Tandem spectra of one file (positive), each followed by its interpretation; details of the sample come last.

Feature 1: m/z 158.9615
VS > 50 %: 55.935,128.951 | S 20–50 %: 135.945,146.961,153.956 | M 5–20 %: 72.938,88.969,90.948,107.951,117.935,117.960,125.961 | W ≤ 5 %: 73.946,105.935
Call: Reads as inorganic or metal-containing ion. Retention 294 s.

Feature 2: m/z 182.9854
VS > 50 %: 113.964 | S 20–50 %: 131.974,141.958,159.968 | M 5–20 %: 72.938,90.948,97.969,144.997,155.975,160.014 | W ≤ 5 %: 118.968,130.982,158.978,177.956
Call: Reads as inorganic or metal-containing ion. Retention 285 s.

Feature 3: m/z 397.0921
VS > 50 %: 321.075 [C19H13O5+ loss of C2H4O3],346.047,361.070 [C21H13O6+ loss of 2 H2O] | S 20–50 %: 333.078 | M 5–20 %: 306.053
Call: The ion is C21H17O8+. Retention 278 s.
Candidates, with the chance of each: Adriamycinone, COc1cccc2c1C(=O)c1c(O)c3c(c(O)c1C2=O)CC(O)(C(=O)CO)CC3O as [M+H-H2O]+ 0.30 | COc1cccc2c1C(=O)c1c(O)c3c(c(O)c1C2=O)C=C(C(=O)CO)CC3O as [M+H]+ 0.19 | COc1cccc2c1C(=O)c1c(cc3c(c1O)C(O)=CC(O)(C(=O)CO)C3)C2=O as [M+H]+ 0.07 | COc1cccc2c1C(=O)c1c(O)c3c(c(O)c1C2=O)CC1(CC3O)OCC1=O as [M+H]+ 0.04 | COc1cccc2c1C(=O)c1c(O)c3c(c(O)c1C2=O)CC(O)(C(=O)CO)C=C3 as [M+H]+ (in silico) 0.03 | not listed 0.37

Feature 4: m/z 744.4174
VS > 50 %: 174.113 [C8H16NO3+] | S 20–50 %: 83.050 [C5H7O+],101.060 [C5H9O2+] | M 5–20 %: 88.076 [C4H10NO+],109.065 [C7H9O+],127.075 [C7H11O2+],132.102 [C6H14NO2+],145.086 [C7H13O3+],156.102 [C8H14NO2+],303.325 | W ≤ 5 %: 77.026,116.070 [C5H10NO2+],301.317,656.120
Call: Tentatively COC1C(OC(C)=O)CC(=O)OC(C)CC=CC=CC(O)C(C)CC(CC=O)C1OC1OC(C)C(OC2CC(C)(O)C(O)C(C)O2)C(N(C)C)C1O or a related isomer (C37H61NO14, [M+H]+). Class: Organooxygen compounds. Retention 285 s.
Candidates for C37H61NO14 [M+H]+, with the chance of each: COC1C(OC(C)=O)CC(=O)OC(C)CC=CC=CC(O)C(C)CC(CC=O)C1OC1OC(C)C(OC2CC(C)(O)C(O)C(C)O2)C(N(C)C)C1O 0.35 | COC1C(O)CC(=O)OC(C)CC=CC=CC(OC(C)=O)C(C)CC(CC=O)C1OC1OC(C)C(OC2CC(C)(O)C(O)C(C)O2)C(N(C)C)C1O 0.17 | not listed 0.48

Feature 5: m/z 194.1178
VS > 50 %: 194.118 [C11H16NO2+ (precursor)] | S 20–50 %: 135.044 [C8H7O2+ loss of C3H9N] | M 5–20 %: 58.066 [C3H8N+],141.970,170.973,170.998 | W ≤ 5 %: 70.033
Call: Tentatively (4-carboxyphenyl)methyl-trimethylazanium, C[N+](C)(C)Cc1ccc(C(=O)O)cc1 (C11H16NO2, [M]+). Retention 285 s.
Candidates for C11H16NO2 [M]+, with the chance of each: (4-carboxyphenyl)methyl-trimethylazanium, C[N+](C)(C)Cc1ccc(C(=O)O)cc1 0.55 | (3-carboxyphenyl)methyl-trimethylazanium, C[N+](C)(C)Cc1cccc(C(=O)O)c1 0.06 | not listed 0.39

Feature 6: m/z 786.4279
VS > 50 %: 127.076 [C7H11O2+] | S 20–50 %: 83.050 [C5H7O+] | M 5–20 %: 109.065 [C7H9O+],174.113 [C8H16NO3+] | W ≤ 5 %: 156.102,251.211,269.148,348.078 [C9H18NO13+],610.501,643.324
Call: Tentatively Leucomycin A8, COC1C(OC(C)=O)CC(=O)OC(C)CC=CC=CC(O)C(C)CC(CC=O)C1OC1OC(C)C(OC2CC(C)(O)C(OC(C)=O)C(C)O2)C(N(C)C)C1O or a related isomer (C39H63NO15, [M+H]+). Retention 298 s.
Candidates for C39H63NO15 [M+H]+, with the chance of each: Leucomycin A8, COC1C(OC(C)=O)CC(=O)OC(C)CC=CC=CC(O)C(C)CC(CC=O)C1OC1OC(C)C(OC2CC(C)(O)C(OC(C)=O)C(C)O2)C(N(C)C)C1O 0.09 | COC1C(OC(C)=O)CC(=O)OC(C)CC=CC=CC(O)C(C)CC(CC=O)C1OC1OC(C)C(OC2CC(C)(OC(C)=O)C(O)C(C)O2)C(N(C)C)C1O 0.05 | COC1C(OC(C)=O)CC(=O)OC(C)CC=CC=CC(OC(C)=O)C(C)CC(CC=O)C1OC1OC(C)C(OC2CC(C)(O)C(O)C(C)O2)C(N(C)C)C1O 0.03 | COC1C(O)CC(=O)OC(C)CC=CC=CC(OC(C)=O)C(C)CC(CC=O)C1OC1OC(C)C(OC2CC(C)(O)C(OC(C)=O)C(C)O2)C(N(C)C)C1O 0.03 | not listed 0.80

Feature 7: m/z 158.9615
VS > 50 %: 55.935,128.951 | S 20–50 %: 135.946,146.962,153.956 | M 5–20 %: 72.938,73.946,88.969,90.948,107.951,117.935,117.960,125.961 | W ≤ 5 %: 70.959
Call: Reads as inorganic or metal-containing ion. Retention 280 s.

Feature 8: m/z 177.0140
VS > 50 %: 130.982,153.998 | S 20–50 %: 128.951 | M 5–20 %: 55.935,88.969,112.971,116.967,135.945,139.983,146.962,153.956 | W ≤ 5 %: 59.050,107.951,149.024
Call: Reads as inorganic or metal-containing ion. Retention 298 s.

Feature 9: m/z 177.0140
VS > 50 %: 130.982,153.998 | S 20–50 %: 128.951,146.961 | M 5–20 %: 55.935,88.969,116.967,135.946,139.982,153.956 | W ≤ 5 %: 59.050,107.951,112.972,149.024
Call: Reads as inorganic or metal-containing ion. Retention 280 s.

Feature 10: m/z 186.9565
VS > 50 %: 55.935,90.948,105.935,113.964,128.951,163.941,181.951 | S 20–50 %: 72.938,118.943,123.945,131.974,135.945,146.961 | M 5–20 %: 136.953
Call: Reads as inorganic or metal-containing ion. Retention 280 s.

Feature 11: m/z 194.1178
VS > 50 %: 194.118 [C11H16NO2+ (precursor)] | S 20–50 %: 135.044 [C8H7O2+ loss of C3H9N] | M 5–20 %: 58.066 [C3H8N+],141.970,170.973,170.997 | W ≤ 5 %: 149.060 [C9H9O2+ loss of C2H7N]
Call: Tentatively (4-carboxyphenyl)methyl-trimethylazanium, C[N+](C)(C)Cc1ccc(C(=O)O)cc1 (C11H16NO2, [M]+). Retention 279 s.
Candidates for C11H16NO2 [M]+, with the chance of each: (4-carboxyphenyl)methyl-trimethylazanium, C[N+](C)(C)Cc1ccc(C(=O)O)cc1 0.54 | (3-carboxyphenyl)methyl-trimethylazanium, C[N+](C)(C)Cc1cccc(C(=O)O)c1 0.06 | not listed 0.40

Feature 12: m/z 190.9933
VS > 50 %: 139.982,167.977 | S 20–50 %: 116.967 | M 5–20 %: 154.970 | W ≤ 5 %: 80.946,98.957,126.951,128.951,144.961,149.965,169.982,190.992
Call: Reads as inorganic or metal-containing ion. Retention 296 s.

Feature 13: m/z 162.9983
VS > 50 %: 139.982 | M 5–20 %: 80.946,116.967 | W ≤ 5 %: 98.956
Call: Reads as inorganic or metal-containing ion. Retention 287 s.

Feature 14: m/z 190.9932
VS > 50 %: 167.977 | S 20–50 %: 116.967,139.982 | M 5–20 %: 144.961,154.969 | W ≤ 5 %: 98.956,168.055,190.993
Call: Reads as inorganic or metal-containing ion. Retention 283 s.

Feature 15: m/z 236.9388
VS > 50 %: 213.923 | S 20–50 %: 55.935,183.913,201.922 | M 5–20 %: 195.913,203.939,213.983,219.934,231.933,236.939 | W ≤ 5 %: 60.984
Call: Reads as inorganic or metal-containing ion. Retention 278 s.

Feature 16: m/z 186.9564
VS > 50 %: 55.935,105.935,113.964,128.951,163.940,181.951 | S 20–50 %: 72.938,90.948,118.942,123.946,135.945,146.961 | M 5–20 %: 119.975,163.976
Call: Reads as inorganic or metal-containing ion. Retention 295 s.

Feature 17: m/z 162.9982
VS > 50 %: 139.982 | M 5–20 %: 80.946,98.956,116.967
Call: Reads as inorganic or metal-containing ion. Retention 293 s.

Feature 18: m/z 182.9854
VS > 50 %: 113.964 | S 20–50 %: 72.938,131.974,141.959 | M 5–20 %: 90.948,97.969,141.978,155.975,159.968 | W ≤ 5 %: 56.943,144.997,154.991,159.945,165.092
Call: Reads as inorganic or metal-containing ion. Retention 298 s.

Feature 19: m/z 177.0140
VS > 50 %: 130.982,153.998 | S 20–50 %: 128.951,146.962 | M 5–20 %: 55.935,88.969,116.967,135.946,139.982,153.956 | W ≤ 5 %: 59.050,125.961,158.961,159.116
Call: Reads as inorganic or metal-containing ion. Retention 286 s.

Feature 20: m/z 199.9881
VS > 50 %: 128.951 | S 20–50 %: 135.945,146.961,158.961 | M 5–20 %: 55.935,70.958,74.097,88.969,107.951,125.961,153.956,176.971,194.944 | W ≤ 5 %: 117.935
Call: Reads as inorganic or metal-containing ion. Retention 283 s.

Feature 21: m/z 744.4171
VS > 50 %: 109.065 [C7H9O+],174.113 [C8H16NO3+] | M 5–20 %: 83.050 [C5H7O+],156.102 [C8H14NO2+],187.096 [C9H15O4+] | W ≤ 5 %: 88.076,98.097,100.076,101.060,114.092,116.070,132.102
Call: Tentatively Leucomycin A9, COC1C(O)CC(=O)OC(C)CC=CC=CC(O)C(C)CC(CC=O)C1OC1OC(C)C(OC2CC(C)(O)C(OC(C)=O)C(C)O2)C(N(C)C)C1O (C37H61NO14, [M+H]+). Retention 295 s.
Candidates for C37H61NO14 [M+H]+, with the chance of each: Leucomycin A9, COC1C(O)CC(=O)OC(C)CC=CC=CC(O)C(C)CC(CC=O)C1OC1OC(C)C(OC2CC(C)(O)C(OC(C)=O)C(C)O2)C(N(C)C)C1O 0.69 | COC1C(OC(C)=O)CC(=O)OC(C)CC=CC=CC(O)C(C)CC(CC=O)C1OC1OC(C)C(OC2CC(C)(O)C(O)C(C)O2)C(N(C)C)C1O 0.04 | not listed 0.27

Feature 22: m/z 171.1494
VS > 50 %: 89.071 [C3H9N2O+ loss of C6H10],171.149 [C9H19N2O+ (precursor)] | S 20–50 %: 72.045 [C3H6NO+ loss of C6H13N],148.977 | M 5–20 %: 83.086 [C6H11+ loss of C3H8N2O],89.940,100.112 [C6H14N+ loss of C3H5NO],107.951,130.967,142.147 | W ≤ 5 %: 125.961,126.956,130.008,148.018
Call: Tentatively 3-Cyclohexyl-1,1-dimethylurea, CN(C)C(=O)NC1CCCCC1 (C9H18N2O, [M+H]+). Retention 283 s.
Candidates for C9H18N2O [M+H]+, with the chance of each: 3-Cyclohexyl-1,1-dimethylurea, CN(C)C(=O)NC1CCCCC1 0.58 | not listed 0.42

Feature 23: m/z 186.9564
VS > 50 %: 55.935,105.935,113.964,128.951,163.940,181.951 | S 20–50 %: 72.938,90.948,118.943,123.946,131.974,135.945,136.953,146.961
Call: Reads as inorganic or metal-containing ion. Retention 286 s.

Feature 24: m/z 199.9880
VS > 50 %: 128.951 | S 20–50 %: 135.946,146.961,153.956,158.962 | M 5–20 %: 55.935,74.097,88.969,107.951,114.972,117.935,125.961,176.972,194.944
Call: Reads as inorganic or metal-containing ion. Retention 288 s.

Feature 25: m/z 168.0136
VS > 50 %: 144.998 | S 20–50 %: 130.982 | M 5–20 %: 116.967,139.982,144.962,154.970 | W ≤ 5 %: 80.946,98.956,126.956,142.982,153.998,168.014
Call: Reads as inorganic or metal-containing ion. Retention 279 s.

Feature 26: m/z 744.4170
VS > 50 %: 174.113 [C8H16NO3+] | S 20–50 %: 83.050 [C5H7O+],101.060 [C5H9O2+] | M 5–20 %: 88.076 [C4H10NO+],98.097 [C6H12N+],109.065 [C7H9O+],116.071 [C5H10NO2+],127.076 [C7H11O2+],145.086 [C7H13O3+],156.102 [C8H14NO2+] | W ≤ 5 %: 100.076,101.084,114.092,132.102 [C6H14NO2+]
Call: Tentatively COC1C(OC(C)=O)CC(=O)OC(C)CC=CC=CC(O)C(C)CC(CC=O)C1OC1OC(C)C(OC2CC(C)(O)C(O)C(C)O2)C(N(C)C)C1O or a related isomer (C37H61NO14, [M+H]+). Retention 290 s.
Candidates for C37H61NO14 [M+H]+, with the chance of each: COC1C(OC(C)=O)CC(=O)OC(C)CC=CC=CC(O)C(C)CC(CC=O)C1OC1OC(C)C(OC2CC(C)(O)C(O)C(C)O2)C(N(C)C)C1O 0.35 | COC1C(O)CC(=O)OC(C)CC=CC=CC(OC(C)=O)C(C)CC(CC=O)C1OC1OC(C)C(OC2CC(C)(O)C(O)C(C)O2)C(N(C)C)C1O 0.17 | not listed 0.48

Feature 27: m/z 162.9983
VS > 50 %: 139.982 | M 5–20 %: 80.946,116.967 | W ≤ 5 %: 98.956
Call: Reads as inorganic or metal-containing ion. Retention 281 s.

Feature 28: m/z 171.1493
VS > 50 %: 89.072 [C3H9N2O+ loss of C6H10],171.149 [C9H19N2O+ (precursor)] | S 20–50 %: 72.045 [C3H6NO+ loss of C6H13N],148.977 | M 5–20 %: 83.086 [C6H11+ loss of C3H8N2O],89.940,100.113 [C6H14N+ loss of C3H5NO],126.956,130.967,142.147 | W ≤ 5 %: 107.951,125.961,129.953,148.019
Call: Tentatively 3-Cyclohexyl-1,1-dimethylurea, CN(C)C(=O)NC1CCCCC1 (C9H18N2O, [M+H]+). Retention 288 s.
Candidates for C9H18N2O [M+H]+, with the chance of each: 3-Cyclohexyl-1,1-dimethylurea, CN(C)C(=O)NC1CCCCC1 0.58 | not listed 0.42

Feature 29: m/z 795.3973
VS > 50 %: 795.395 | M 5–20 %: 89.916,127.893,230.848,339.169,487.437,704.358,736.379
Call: Ion formula probably C45H55N4O9+. This scan alone may not settle the call. Retention 291 s.

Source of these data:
MS platform: Q Exactive HF
Preparation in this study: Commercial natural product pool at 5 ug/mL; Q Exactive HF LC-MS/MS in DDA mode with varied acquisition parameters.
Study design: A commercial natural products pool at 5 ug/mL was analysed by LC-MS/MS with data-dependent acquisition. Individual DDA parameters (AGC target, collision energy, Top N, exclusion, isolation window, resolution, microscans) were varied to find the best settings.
Material: commercial natural products pool
Dose: 5 ug/mL
Method: DDA, NCE 30
Data set: LC-MS/MS DDA Method Optimization Natural Products
Keywords: Natural compounds, Parameters, DDA
Accession: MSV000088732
